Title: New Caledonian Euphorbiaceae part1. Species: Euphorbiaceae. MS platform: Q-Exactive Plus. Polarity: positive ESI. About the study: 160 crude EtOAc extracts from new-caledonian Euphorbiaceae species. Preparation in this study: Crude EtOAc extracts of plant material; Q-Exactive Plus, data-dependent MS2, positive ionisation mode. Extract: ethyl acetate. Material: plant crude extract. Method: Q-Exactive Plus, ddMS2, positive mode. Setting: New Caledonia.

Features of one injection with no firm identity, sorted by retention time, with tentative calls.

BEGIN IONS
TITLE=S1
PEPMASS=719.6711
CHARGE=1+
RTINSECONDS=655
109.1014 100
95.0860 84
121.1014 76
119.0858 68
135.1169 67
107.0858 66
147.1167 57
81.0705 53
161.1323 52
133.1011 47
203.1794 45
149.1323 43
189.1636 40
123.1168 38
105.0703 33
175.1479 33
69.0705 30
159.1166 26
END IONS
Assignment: Low-mass fragments fit 161.1323 C12H17+, 149.1323 C11H17+, 119.0858 C9H11+, 109.1014 C8H13+, 107.0858 C8H11+, 105.0703 C8H9+, 95.0860 C7H11+, 81.0705 C6H9+, 69.0705 C5H9+.

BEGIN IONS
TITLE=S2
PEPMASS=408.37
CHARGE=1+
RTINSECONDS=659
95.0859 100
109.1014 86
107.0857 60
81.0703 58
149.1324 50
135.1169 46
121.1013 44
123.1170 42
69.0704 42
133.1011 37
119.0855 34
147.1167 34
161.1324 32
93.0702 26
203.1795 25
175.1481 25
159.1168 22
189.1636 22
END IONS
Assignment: Ion formula probably C30H47+. What was isolated is the M+1 isotope of that ion. Estimated probability 0.86.

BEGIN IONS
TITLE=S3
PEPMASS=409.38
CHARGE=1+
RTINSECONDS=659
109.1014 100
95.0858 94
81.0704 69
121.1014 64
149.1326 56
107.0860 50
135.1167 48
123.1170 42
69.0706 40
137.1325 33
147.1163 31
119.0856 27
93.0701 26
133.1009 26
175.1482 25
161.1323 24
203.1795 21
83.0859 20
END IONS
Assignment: Low-mass fragments fit 161.1323 C12H17+, 149.1326 C11H17+, 137.1325 C10H17+, 119.0856 C9H11+, 109.1014 C8H13+, 107.0860 C8H11+, 95.0858 C7H11+, 93.0701 C7H9+, 83.0859 C6H11+, 81.0704 C6H9+, 69.0706 C5H9+.
